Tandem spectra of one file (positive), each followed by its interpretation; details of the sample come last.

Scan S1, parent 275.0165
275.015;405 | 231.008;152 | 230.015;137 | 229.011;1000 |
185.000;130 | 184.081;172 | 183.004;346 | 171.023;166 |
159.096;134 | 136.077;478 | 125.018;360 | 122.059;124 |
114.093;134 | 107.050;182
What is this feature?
Ion formula probably C11H8NaO7+. Much of the strong signal is not assigned to this ion. Retention 155 s.

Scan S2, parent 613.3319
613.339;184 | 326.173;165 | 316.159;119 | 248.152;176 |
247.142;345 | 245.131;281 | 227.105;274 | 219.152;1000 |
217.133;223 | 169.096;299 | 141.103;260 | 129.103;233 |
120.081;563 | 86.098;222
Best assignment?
Low-mass fragments fit 141.103 C7H13N2O+, 129.103 C6H13N2O+, 120.081 C8H10N+. Possible markers: 120.081 (phenylalanine immonium). Retention 164 s.

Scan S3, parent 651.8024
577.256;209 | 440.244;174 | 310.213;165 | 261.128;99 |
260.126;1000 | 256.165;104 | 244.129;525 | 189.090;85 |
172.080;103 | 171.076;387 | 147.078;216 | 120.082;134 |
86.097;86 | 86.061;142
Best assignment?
Low-mass fragments fit 171.076 C7H11N2O3+, 120.082 C8H10N+, 86.097 C5H12N+. Retention 152 s.

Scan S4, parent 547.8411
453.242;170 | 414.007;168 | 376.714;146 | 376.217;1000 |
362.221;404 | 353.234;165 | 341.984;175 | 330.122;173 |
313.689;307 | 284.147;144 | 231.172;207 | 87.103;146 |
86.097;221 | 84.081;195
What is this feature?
Low-mass fragments fit 86.097 C5H12N+, 84.081 C5H10N+. Possible markers: 86.097 (leucine or isoleucine immonium), 84.081 (lysine or pipecolate immonium). Retention 182 s.

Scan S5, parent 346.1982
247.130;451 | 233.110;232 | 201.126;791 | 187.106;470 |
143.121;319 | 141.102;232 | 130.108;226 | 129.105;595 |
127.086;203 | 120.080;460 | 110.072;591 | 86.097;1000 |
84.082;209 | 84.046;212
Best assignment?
The ion is C15H28N3O6+. This scan alone may not settle the call. Retention 146 s.

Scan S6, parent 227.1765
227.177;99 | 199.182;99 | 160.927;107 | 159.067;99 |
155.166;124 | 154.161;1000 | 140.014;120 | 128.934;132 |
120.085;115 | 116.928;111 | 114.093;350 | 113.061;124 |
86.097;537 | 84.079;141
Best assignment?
The ion is C12H23N2O2+. This scan alone may not settle the call. Much of the strong signal is not assigned to this ion. Retention 192 s.

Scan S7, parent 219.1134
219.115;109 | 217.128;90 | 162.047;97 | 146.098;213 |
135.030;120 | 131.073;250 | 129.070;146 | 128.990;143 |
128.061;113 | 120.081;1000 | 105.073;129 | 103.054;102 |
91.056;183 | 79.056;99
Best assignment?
Likely formula C12H14N2O2 ([M+H]+, ion C12H15N2O2+). Retention 154 s.
Peaks: m/z 103.054 C8H7+; m/z 120.081 C8H10N+ (loss of C4H5NO2); m/z 129.070 C10H9+ (loss of C2H6N2O2); m/z 131.073 C9H9N+•; m/z 219.115 C12H15N2O2+ (precursor)

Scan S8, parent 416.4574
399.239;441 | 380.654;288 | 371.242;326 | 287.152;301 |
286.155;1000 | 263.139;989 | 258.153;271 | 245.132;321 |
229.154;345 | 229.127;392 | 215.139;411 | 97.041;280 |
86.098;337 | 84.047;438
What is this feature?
Low-mass fragments fit 97.041 C4H5N2O+. Retention 157 s.

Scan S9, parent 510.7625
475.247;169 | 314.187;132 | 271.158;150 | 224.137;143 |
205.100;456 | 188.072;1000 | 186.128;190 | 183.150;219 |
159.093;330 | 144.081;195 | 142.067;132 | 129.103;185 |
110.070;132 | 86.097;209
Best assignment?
Low-mass fragments fit 144.081 C10H10N+, 129.103 C6H13N2O+, 86.097 C5H12N+. Possible markers: 86.097 (leucine or isoleucine immonium). Retention 160 s.

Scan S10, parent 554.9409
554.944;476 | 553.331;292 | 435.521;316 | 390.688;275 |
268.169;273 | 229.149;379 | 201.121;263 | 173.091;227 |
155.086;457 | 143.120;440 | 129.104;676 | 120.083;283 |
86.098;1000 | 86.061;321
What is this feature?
Low-mass fragments fit 155.086 C12H11+, 86.061 C4H8NO+. Retention 157 s.

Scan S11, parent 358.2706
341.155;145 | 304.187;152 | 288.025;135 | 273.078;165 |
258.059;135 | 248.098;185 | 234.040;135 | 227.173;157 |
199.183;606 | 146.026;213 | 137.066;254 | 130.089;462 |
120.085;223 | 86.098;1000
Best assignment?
The ion is C18H36N3O4+. This scan alone may not settle the call. Much of the strong signal is not assigned to this ion. Retention 166 s.

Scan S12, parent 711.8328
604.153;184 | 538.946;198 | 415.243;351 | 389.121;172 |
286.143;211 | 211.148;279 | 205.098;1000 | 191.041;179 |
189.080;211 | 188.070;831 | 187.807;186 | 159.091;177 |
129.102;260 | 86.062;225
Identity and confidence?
Not annotated. Retention 161 s.

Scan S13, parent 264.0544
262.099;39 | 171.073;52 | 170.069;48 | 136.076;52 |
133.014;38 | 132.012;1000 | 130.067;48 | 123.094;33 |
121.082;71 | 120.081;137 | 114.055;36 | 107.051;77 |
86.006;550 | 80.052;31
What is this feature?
Ion formula probably C9H14NO6S+. This scan alone may not settle the call. Retention 153 s.
Peaks: m/z 86.006 C3H4NS+; m/z 120.081 C8H10N+; m/z 132.012 C4H6NO2S+; m/z 136.076 C8H10NO+

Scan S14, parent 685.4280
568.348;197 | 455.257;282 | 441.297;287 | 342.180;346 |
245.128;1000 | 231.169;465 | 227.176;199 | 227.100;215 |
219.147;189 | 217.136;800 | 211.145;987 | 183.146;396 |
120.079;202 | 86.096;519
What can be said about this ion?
Ion formula probably C36H57N6O7+. Retention 199 s.
Peaks: m/z 86.096 C5H12N+; m/z 211.145 C11H19N2O2+; m/z 227.176 C12H23N2O2+; m/z 231.169 C11H23N2O3+; m/z 245.128 C14H17N2O2+; m/z 342.180 C19H24N3O3+; m/z 568.348 C31H46N5O5+
Structure candidates for C36H56N6O7 [M+H]+, most likely first: 0.19 CCC(C)C(NC(=O)C(NC(=O)C1CCCN1C(=O)C(Cc1ccccc1)NC(=O)C1CCCN1)C(C)CC)C(=O)NC(C(=O)O)C(C)C; 0.06 CCC(C)C(N)C(=O)N1CCCC1C(=O)NC(Cc1ccccc1)C(=O)N1CCCC1C(=O)NC(CC(C)C)C(=O)NC(C(=O)O)C(C)C (in silico); 0.75 none of these

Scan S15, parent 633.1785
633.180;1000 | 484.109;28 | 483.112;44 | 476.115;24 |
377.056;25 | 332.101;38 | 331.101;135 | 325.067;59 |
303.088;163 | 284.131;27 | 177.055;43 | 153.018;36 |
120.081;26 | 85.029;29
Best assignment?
Low-mass fragments fit 120.081 C8H10N+, 85.029 C4H5O2+. Possible markers: 120.081 (phenylalanine immonium). Retention 172 s.

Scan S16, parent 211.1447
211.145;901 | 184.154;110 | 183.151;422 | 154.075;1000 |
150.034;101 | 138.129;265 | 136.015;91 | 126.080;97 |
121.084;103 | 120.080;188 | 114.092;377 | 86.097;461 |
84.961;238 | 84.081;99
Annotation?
[M+H]+ of C11H18N2O2; a weak lead is Cyclo(proline-leucine), CC(C)CC1NC(=O)C2CCCN2C1=O or something close to it. Likely class: Carboxylic acids and derivatives. Retention 156 s.
Peaks: m/z 84.081 C5H10N+; m/z 86.097 C5H12N+; m/z 120.080 C8H10N+ (loss of C3H9NO2); m/z 154.075 C7H10N2O2+•; m/z 211.145 C11H19N2O2+ (precursor)
Structure candidates for C11H18N2O2 [M+H]+, most likely first: 0.56 Cyclo(proline-leucine), CC(C)CC1NC(=O)C2CCCN2C1=O; 0.44 none of these

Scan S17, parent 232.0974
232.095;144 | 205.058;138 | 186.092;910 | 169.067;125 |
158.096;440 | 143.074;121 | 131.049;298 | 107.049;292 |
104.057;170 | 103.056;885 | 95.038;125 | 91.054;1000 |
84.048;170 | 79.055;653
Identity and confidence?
Likely formula C13H13NO3 ([M+H]+, ion C13H14NO3+). Retention 175 s.
Peaks: m/z 91.054 C7H7+; m/z 107.049 C7H7O+; m/z 131.049 C9H7O+; m/z 143.074 C10H9N+•; m/z 158.096 C11H12N+ (loss of C2H2O3); m/z 186.092 C12H12NO+ (loss of CH2O2); m/z 232.095 C13H14NO3+ (precursor)

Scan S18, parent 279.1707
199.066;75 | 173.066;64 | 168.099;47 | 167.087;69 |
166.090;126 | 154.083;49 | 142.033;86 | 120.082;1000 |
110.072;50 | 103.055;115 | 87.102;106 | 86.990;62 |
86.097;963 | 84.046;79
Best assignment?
The ion is C15H23N2O3+. Much of the strong signal is not assigned to this ion. Retention 151 s.

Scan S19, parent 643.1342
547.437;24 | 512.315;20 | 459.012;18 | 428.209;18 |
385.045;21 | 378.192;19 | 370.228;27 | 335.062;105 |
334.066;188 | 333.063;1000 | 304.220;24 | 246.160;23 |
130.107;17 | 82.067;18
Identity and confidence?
Ion formula probably C24H28N8NaO8S2+. Retention 203 s.

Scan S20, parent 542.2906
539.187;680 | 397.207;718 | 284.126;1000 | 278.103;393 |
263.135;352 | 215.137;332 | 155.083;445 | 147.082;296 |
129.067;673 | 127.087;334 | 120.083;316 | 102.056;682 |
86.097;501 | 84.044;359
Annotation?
Low-mass fragments fit 127.087 C6H11N2O+, 102.056 C4H8NO2+, 86.097 C5H12N+, 84.044 C4H6NO+. Possible markers: 86.097 (leucine or isoleucine immonium), 84.044 (glutamate or glutamine fragment). Retention 156 s.

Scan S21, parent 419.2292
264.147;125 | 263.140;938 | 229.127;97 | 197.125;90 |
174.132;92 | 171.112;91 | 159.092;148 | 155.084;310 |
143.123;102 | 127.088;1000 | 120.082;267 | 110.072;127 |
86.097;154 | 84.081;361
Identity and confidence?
Ion formula probably C21H31N4O5+. Retention 155 s.
Peaks: m/z 84.081 C5H10N+; m/z 86.097 C5H12N+; m/z 110.072 C5H8N3+; m/z 159.092 C10H11N2+; m/z 197.125 C5H17N4O4+; m/z 263.140 C14H19N2O3+; m/z 264.147 C14H20N2O3+•

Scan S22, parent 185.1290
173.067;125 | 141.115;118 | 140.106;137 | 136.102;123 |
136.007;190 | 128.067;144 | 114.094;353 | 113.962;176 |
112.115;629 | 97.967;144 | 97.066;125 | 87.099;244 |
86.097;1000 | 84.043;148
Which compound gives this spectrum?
Ion formula probably C9H17N2O2+. Much of the strong signal is not assigned to this ion. Retention 148 s.

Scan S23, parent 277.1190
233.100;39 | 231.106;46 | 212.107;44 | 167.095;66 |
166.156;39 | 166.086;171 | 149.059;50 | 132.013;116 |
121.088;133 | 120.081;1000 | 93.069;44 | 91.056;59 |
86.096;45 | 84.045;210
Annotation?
Likely formula C14H16N2O4 ([M+H]+, ion C14H17N2O4+). Likely class: Carboxylic acids and derivatives. Retention 157 s.
Peaks: m/z 84.045 C4H6NO+; m/z 86.096 C5H12N+; m/z 93.069 C7H9+; m/z 120.081 C8H10N+; m/z 121.088 C8H11N+•; m/z 149.059 C9H9O2+; m/z 166.086 C9H12NO2+

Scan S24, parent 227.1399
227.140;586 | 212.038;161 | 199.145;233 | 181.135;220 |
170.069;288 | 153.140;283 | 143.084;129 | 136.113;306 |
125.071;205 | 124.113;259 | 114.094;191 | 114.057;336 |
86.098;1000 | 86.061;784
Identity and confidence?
The ion is C11H19N2O3+. This scan alone may not settle the call. Retention 147 s.

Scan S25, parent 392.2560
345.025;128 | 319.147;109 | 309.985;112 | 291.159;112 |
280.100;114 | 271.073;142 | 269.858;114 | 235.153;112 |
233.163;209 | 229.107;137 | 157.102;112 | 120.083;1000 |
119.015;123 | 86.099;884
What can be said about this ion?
Likely formula C21H33N3O4 ([M+H]+, ion C21H34N3O4+). Much of the strong signal is not assigned to this ion. Retention 178 s.

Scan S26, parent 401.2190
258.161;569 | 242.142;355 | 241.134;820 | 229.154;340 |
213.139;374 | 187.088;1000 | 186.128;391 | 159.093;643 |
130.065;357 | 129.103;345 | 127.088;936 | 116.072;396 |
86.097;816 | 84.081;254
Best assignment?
The ion is C21H29N4O4+. Likely class: Carboxylic acids and derivatives. Retention 154 s.
Peaks: m/z 84.081 C5H10N+; m/z 86.097 C5H12N+; m/z 129.103 C6H13N2O+; m/z 130.065 C9H8N+; m/z 186.128 C13H16N+; m/z 213.139 C14H17N2+; m/z 229.154 C11H21N2O3+; m/z 241.134 C15H17N2O+; m/z 242.142 C15H18N2O+•

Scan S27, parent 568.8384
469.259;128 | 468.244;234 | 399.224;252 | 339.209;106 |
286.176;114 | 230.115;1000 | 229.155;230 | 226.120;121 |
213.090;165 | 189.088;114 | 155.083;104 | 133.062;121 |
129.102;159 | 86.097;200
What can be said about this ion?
Low-mass fragments fit 86.097 C5H12N+. Possible markers: 86.097 (leucine or isoleucine immonium). Retention 153 s.

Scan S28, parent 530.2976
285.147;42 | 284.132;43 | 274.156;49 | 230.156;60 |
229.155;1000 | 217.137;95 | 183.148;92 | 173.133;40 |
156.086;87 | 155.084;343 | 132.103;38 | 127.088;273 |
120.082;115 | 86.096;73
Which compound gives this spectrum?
[M+H]+ of C27H39N5O6; a weak lead is CCC(C)C(NC(=O)C1CCCN1C(=O)C(Cc1ccccc1)NC(=O)C1CCCN1C(=O)CN)C(=O)O or something close to it. Likely class: Polypeptides. Retention 171 s.
Peaks: m/z 86.096 C5H12N+; m/z 183.148 C10H19N2O+; m/z 229.155 C11H21N2O3+; m/z 285.147 C18H21O3+
Structure candidates for C27H39N5O6 [M+H]+, most likely first: 0.24 CCC(C)C(NC(=O)C1CCCN1C(=O)C(Cc1ccccc1)NC(=O)C1CCCN1C(=O)CN)C(=O)O; 0.10 CC(C)CC(NC(=O)C1CCCN1C(=O)C(Cc1ccccc1)NC(=O)C1CCCN1C(=O)CN)C(=O)O; 0.66 none of these

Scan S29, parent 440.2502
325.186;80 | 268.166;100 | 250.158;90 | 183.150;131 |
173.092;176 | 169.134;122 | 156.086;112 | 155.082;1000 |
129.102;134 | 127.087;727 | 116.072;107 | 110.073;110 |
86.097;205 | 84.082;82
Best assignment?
[M+H]+ of C20H33N5O6; a weak lead is CC(C)CC(NC(=O)C1CCCN1C(=O)CN)C(=O)NCC(=O)N1CCCC1C(=O)O or something close to it. Likely class: Polypeptides. Retention 143 s.
Peaks: m/z 86.097 C5H12N+; m/z 127.087 C6H11N2O+; m/z 129.102 C6H13N2O+; m/z 155.082 C7H11N2O2+; m/z 169.134 C9H17N2O+; m/z 173.092 C7H13N2O3+; m/z 250.158 C18H20N+; m/z 268.166 C13H22N3O3+; m/z 325.186 C15H25N4O4+
Structure candidates for C20H33N5O6 [M+H]+, most likely first: 0.39 CC(C)CC(NC(=O)C1CCCN1C(=O)CN)C(=O)NCC(=O)N1CCCC1C(=O)O; 0.15 CCC(C)C(NC(=O)C1CCCN1C(=O)CN)C(=O)NCC(=O)N1CCCC1C(=O)O; 0.46 none of these

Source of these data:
Instrument: maXis
Sample: time: 72 h anaerobic incubation; medium: fecal culture medium with bile salts; extract: methanol; method: polar C18 reverse phase, positive ESI, maXis Q-ToF; strain: Bifidobacterium longum subsp. longum 44B; run type: medium control
Dataset: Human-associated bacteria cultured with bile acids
